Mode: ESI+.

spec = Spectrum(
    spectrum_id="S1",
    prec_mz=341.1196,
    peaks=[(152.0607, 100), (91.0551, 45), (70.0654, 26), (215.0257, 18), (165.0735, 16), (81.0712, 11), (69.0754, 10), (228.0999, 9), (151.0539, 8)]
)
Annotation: By mass alone: 91.0551 C7H7+, 70.0654 C4H8N+. Possible markers: 91.0551 (benzyl or tropylium), 70.0654 (proline immonium). No confident formula. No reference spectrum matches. Retention 1392 s.

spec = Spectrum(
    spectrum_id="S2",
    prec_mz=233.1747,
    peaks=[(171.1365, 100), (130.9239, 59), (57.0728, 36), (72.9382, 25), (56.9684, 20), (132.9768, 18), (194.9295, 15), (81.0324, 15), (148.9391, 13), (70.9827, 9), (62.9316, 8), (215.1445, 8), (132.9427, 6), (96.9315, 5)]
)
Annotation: C12H25O4+; most likely C12H24O4 as [M+H]+. No structure assigned. Much of the strong signal is not assigned to this ion. Retention 1452 s.

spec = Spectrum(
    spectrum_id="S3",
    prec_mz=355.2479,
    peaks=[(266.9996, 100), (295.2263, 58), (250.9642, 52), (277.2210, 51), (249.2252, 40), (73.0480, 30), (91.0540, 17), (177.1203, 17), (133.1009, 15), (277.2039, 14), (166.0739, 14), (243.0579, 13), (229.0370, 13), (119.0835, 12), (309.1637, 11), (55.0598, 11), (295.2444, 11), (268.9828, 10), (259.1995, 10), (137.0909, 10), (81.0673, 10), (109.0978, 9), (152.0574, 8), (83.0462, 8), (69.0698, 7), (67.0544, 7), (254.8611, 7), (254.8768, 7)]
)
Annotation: Best ion formula, uncertain: C20H35O5+. Retention 1484 s.

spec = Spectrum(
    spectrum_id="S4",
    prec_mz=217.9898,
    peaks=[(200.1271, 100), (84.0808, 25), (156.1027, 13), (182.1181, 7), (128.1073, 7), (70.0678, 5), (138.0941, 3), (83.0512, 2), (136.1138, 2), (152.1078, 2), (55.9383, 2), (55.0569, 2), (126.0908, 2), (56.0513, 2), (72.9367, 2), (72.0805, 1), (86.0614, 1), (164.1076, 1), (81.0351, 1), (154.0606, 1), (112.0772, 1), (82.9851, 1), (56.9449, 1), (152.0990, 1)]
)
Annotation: No confident formula. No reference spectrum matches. Retention 1417 s.

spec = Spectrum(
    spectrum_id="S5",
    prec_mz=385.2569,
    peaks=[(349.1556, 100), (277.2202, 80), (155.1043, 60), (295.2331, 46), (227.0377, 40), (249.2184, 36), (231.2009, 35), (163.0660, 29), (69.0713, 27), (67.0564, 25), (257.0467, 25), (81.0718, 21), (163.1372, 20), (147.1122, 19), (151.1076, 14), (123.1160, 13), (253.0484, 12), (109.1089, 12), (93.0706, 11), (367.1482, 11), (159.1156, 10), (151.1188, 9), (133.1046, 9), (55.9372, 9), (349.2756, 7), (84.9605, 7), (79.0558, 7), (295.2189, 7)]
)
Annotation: By mass alone: 151.1076 C5H15N2O3+, 147.1122 C6H15N2O2+, 93.0706 C7H9+. No confident formula. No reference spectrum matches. Retention 1407 s.

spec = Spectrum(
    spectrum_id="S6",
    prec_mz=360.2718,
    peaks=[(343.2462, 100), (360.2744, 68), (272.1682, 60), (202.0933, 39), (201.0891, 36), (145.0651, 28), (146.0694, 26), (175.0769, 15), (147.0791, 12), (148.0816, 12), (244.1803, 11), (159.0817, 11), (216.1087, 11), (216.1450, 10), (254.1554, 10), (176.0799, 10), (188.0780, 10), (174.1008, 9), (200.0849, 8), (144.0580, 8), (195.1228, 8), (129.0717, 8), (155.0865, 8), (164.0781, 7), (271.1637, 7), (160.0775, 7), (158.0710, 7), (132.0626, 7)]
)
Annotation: Precursor loses NH3 to 343.2462. By mass alone: 158.0710 C9H8N3+, 155.0865 C12H11+. No confident formula. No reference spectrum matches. Retention 1436 s.

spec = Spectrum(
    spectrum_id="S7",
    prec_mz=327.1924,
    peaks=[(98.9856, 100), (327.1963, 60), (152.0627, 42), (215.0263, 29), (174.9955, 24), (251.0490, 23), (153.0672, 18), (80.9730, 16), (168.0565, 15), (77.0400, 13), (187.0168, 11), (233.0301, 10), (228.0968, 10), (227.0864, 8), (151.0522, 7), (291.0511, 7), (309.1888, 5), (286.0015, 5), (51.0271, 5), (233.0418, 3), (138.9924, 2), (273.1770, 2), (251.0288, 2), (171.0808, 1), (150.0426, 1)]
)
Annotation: The ion is C19H28NaO3+. Another ion of the same compound would help confirm this. Retention 1436 s.

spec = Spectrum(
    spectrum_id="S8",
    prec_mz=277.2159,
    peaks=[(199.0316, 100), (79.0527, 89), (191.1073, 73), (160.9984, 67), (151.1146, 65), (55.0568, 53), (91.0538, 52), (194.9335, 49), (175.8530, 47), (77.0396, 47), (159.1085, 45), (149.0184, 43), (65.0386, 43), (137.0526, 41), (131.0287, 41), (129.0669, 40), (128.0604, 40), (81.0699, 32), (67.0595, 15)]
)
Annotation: C18H29O2+; most likely C18H28O2 as [M+H]+. No structure assigned. Much of the strong signal is not assigned to this ion. Retention 1420 s.

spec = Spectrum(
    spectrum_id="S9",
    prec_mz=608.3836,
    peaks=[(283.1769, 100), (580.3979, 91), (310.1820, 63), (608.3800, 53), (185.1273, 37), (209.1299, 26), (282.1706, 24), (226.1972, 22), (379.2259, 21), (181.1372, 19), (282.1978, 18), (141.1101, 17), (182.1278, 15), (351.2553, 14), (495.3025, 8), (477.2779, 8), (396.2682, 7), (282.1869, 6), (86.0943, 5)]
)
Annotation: Best ion formula, uncertain: C30H51N6O7+. What was isolated is the M+1 isotope of that ion. Retention 1408 s.

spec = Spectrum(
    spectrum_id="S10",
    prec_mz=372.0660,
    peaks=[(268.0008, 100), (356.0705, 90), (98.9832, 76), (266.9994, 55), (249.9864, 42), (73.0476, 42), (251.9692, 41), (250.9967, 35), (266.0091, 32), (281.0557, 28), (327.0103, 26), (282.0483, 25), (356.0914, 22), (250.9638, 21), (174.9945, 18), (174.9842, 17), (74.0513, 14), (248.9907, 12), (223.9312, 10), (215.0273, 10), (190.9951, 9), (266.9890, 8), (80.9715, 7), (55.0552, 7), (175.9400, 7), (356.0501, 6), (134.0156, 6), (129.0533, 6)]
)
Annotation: Precursor loses C2H7N to 327.0103. By mass alone: 55.0552 C4H7+. No confident formula. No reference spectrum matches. Retention 1496 s.

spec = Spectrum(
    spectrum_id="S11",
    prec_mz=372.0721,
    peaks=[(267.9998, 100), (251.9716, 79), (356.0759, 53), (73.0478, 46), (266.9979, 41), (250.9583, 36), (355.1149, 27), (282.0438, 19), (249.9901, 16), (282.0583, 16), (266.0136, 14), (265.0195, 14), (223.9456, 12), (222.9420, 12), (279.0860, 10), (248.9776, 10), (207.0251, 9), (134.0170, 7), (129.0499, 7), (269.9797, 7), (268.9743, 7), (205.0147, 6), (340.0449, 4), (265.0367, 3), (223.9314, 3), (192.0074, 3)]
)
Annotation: Tentative formulas, best first: C15H14F3N3O3P+, score 0.09. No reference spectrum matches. Retention 1395 s.

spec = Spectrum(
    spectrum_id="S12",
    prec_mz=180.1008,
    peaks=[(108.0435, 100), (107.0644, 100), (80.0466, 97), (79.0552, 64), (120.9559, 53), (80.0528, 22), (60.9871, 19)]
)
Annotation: Best ion formula, uncertain: C10H14NO2+. Retention 1495 s.

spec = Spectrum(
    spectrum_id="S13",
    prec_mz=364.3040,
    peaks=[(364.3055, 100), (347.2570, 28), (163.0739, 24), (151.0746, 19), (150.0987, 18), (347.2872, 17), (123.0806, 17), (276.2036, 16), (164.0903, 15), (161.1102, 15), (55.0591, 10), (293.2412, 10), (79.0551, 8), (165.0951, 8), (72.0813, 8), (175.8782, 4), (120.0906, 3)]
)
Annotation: By mass alone: 79.0551 C6H7+, 72.0813 C4H10N+. No confident formula. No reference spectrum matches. Retention 1468 s.

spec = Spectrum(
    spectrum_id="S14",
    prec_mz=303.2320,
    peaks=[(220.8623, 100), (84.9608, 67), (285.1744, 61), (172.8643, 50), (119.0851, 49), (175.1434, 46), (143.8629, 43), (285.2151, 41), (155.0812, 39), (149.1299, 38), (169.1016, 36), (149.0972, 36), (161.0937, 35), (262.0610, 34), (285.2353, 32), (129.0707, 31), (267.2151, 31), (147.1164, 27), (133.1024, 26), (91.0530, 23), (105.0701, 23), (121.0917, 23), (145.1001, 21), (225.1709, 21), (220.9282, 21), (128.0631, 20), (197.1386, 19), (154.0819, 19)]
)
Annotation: Best ion formula, uncertain: C20H31O2+. Much of the strong signal is not assigned to this ion. Retention 1444 s.

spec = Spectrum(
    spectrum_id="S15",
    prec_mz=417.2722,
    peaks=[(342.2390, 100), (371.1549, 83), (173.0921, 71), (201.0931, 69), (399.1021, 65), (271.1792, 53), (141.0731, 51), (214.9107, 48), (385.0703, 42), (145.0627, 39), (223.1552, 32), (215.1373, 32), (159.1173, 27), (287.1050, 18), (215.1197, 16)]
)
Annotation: By mass alone: 173.0921 C7H13N2O3+, 159.1173 C12H15+. No confident formula. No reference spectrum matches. Retention 1442 s.

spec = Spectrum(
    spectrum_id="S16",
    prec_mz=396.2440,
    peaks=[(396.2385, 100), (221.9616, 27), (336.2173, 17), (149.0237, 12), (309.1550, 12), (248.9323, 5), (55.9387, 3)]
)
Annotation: Best ion formula, uncertain: C20H36NaO6+. What was isolated is the M+1 isotope of that ion. Retention 1484 s.

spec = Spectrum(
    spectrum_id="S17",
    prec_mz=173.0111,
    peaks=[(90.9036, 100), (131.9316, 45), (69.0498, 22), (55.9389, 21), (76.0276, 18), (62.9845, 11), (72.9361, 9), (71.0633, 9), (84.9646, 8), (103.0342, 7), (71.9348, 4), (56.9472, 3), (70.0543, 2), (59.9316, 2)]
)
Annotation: Likely inorganic or metal-containing ion. Retention 1404 s.

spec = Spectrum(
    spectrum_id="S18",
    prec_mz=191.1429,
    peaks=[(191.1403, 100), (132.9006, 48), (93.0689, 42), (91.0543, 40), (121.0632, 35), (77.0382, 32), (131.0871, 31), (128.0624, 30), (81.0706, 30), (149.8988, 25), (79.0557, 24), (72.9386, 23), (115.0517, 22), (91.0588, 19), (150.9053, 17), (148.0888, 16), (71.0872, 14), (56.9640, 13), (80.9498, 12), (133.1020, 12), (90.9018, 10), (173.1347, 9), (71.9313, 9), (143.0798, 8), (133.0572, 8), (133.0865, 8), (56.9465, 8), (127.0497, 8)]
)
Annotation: By mass alone: 133.1020 C10H13+, 91.0543 C7H7+, 81.0706 C6H9+, 77.0382 C6H5+. Possible markers: 91.0543 (benzyl or tropylium). No confident formula. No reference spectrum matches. Retention 1438 s.

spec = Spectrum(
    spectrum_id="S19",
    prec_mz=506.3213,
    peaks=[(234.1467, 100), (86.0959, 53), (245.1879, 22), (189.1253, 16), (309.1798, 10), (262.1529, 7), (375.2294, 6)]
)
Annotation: By mass alone: 86.0959 C5H12N+. Possible markers: 86.0959 (leucine or isoleucine immonium). Tentative formulas, best first: C23H50NNaO7P+, score 0.16. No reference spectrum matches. Retention 1471 s.

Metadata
Source given for the study: vinegar
Acquired on: Agilent 5977B,  TripleTOF5600
Sample: material: commercial vinegar
Study: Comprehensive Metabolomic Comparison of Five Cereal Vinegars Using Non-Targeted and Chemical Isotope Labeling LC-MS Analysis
Tags: GC-MS, LC-MS
Accession: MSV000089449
